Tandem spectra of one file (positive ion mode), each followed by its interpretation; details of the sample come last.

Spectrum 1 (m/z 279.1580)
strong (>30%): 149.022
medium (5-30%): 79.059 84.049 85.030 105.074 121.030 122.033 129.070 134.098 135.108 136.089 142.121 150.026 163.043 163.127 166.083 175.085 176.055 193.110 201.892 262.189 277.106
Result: Likely formula C16H22O4 ([M+H]+, ion C16H23O4+). Likely class: Benzene and substituted derivatives. Confidence 0.84. RT 9.9 min.
Assigned peaks: 149.022 C8H5O3+ | 129.070 C10H9+ | 121.030 C7H5O2+
Chance of each structure for C16H22O4 [M+H]+: Dibutyl phthalate, CCCCOC(=O)c1ccccc1C(=O)OCCCC 0.25 | other 0.75

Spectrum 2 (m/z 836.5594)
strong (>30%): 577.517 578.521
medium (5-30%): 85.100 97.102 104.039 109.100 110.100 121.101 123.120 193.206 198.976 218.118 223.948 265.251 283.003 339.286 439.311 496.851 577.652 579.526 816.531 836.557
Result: Small ions: 97.102 C7H13+, 85.100 C6H13+. No confident formula. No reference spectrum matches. RT 9.4 min.

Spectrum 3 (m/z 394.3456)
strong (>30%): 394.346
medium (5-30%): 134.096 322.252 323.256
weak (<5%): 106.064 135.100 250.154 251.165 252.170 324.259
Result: [M+H]+ of C28H43N; best candidate, uncertain: DODPA, CC(C)(C)CC(C)(C)c1ccc(Nc2ccc(C(C)(C)CC(C)(C)C)cc2)cc1. Likely class: Benzene and substituted derivatives. Confidence 0.70. RT 10.1 min.
Assigned peaks: 394.346 C28H44N+ precursor | 322.252 C23H32N+ | 134.096 C9H12N+
Chance of each structure for C28H43N [M+H]+: DODPA, CC(C)(C)CC(C)(C)c1ccc(Nc2ccc(C(C)(C)CC(C)(C)C)cc2)cc1 0.70 | CCCCCC(C)(C)c1ccc(Nc2ccc(C(C)(C)CCCCC)cc2)cc1 0.12 | CCC(C)(C)C(C)(C)c1ccc(Nc2ccc(C(C)(C)C(C)(C)CC)cc2)cc1 0.04 | other 0.14

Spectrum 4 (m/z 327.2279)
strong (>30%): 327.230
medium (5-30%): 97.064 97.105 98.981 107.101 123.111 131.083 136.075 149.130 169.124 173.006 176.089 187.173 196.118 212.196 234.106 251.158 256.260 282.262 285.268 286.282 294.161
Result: Tentative composition C20H32NaO2+. This ion alone may not settle the call. Some main peaks are unassigned, so the spectrum may be mixed. RT 9.4 min.

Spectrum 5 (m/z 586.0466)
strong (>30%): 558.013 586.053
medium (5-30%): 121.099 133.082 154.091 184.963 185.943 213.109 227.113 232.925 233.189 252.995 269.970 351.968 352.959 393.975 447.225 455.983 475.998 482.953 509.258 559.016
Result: Neutral losses: C2H4 to 558.013. Formula candidates: C15H23N3NaO16P2+, score 0.13. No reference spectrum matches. RT 9.1 min.

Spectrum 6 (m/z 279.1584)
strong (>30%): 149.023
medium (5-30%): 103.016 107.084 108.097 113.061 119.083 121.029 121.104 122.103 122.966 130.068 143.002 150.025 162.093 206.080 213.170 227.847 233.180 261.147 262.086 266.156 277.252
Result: Likely formula C16H22O4 ([M+H]+, ion C16H23O4+). Confidence 0.76. RT 10.0 min.
Assigned peaks: 261.147 C16H21O3+ | 149.023 C8H5O3+ | 121.029 C7H5O2+ | 113.061 C6H9O2+ | 107.084 C8H11+
Chance of each structure for C16H22O4 [M+H]+: Octyl hydrogen phthalate, CCCCCCCCOC(=O)c1ccccc1C(=O)O 0.04 | 2-Methyl butyl propyl phthalate, CCCOC(=O)c1ccccc1C(=O)OCC(C)CC 0.04 | Diisobutyl phthalate, CC(C)COC(=O)c1ccccc1C(=O)OCC(C)C 0.04 | other 0.88

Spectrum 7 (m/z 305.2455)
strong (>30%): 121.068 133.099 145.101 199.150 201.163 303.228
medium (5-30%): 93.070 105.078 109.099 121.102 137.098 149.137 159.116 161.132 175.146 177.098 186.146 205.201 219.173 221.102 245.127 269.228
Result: Tentative composition C20H33O2+. Some main peaks are unassigned, so the spectrum may be mixed. RT 9.6 min.

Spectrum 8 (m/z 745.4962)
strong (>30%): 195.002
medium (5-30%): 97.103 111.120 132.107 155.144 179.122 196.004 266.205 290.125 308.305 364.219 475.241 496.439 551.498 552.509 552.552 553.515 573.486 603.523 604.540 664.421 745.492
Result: Tentative composition C38H75NaO10P+. RT 9.1 min.
Assigned peaks: 745.492 C38H75NaO10P+ precursor | 475.241 C21H41NaO8P+ | 195.002 C3H9NaO6P+ | 155.144 C10H19O+

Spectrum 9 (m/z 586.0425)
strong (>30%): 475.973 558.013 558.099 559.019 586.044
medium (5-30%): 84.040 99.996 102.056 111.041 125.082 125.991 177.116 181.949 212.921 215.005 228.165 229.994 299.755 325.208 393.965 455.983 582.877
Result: Neutral losses: C2H4 to 558.013. Formula candidates: C15H23N3NaO16P2+, score 0.69. If right, neutral C15H23N3O16P2, [M+Na]+. Under C15H23N3NaO16P2+: peaks explained: 558.013 C13H19N3NaO16P2+, 212.921 C3N2NaO4P2+, 181.949 C2HNO7P+, 102.056 C4H8NO2+. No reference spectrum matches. RT 9.6 min.

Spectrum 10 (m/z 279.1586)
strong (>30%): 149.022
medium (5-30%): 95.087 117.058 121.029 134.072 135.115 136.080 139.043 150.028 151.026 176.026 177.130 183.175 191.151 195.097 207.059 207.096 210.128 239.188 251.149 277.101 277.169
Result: Likely formula C16H22O4 ([M+H]+, ion C16H23O4+). Confidence 0.76. RT 9.9 min.
Assigned peaks: 149.022 C8H5O3+ | 121.029 C7H5O2+ | 95.087 C7H11+
Chance of each structure for C16H22O4 [M+H]+: Dibutyl phthalate, CCCCOC(=O)c1ccccc1C(=O)OCCCC 0.25 | other 0.75

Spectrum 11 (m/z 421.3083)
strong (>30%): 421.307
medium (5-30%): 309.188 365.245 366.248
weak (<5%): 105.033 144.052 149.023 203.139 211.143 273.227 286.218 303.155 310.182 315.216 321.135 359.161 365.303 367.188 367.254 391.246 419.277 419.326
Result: Neutral losses: C4H8 to 365.245. No confident formula. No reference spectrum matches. RT 10.2 min.

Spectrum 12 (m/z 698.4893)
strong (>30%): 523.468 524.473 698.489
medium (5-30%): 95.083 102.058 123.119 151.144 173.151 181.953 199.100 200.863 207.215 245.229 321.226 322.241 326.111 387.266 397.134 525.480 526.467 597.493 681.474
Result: No confident formula. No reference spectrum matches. RT 10.5 min.

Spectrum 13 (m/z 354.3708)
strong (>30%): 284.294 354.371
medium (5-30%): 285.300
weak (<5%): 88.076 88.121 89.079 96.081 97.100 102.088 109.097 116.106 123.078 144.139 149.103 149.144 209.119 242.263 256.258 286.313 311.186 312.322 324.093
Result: Likely formula C23H47NO ([M+H]+, ion C23H48NO+). Confidence 0.75. RT 9.8 min.
Assigned peaks: 354.371 C23H48NO+ precursor | 286.313 C18H40NO+ | 284.294 C18H38NO+ | 144.139 C8H18NO+ | 116.106 C6H14NO+ | 97.100 C7H13+ | 96.081 C6H10N+ | 88.076 C4H10NO+
Chance of each structure for C23H47NO [M+H]+: amylamine-C18:0, CCCCCCCCCCCCCCCCCC(=O)NCCCCC 0.10 | N-(3-methylbutyl)octadecanamide, CCCCCCCCCCCCCCCCCC(=O)NCCC(C)C 0.07 | other 0.83

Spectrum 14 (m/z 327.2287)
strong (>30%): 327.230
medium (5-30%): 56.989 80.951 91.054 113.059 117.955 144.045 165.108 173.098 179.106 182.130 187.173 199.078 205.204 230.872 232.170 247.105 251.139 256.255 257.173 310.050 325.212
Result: Tentative composition C20H32NaO2+. This ion alone may not settle the call. RT 10.4 min.

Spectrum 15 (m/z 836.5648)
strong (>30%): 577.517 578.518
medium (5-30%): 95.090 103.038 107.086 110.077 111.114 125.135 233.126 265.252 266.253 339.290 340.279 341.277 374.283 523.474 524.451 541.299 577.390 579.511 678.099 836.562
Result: Tentative composition C43H83NO12P+. Confidence 0.60. RT 9.6 min.
Assigned peaks: 836.562 C43H83NO12P+ precursor | 578.518 C36H68NO4+ | 523.474 C33H63O4+ | 339.290 C21H39O3+ | 265.252 C18H33O+ | 107.086 C8H11+ | 103.038 C4H7O3+

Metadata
Source given for the study: environmental samples
Instrument: maXis
Preparation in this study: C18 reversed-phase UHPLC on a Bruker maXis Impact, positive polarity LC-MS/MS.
Material: bacterial isolate
Setting: cave
Dataset: Cave Bacteria Metabolic Profiling
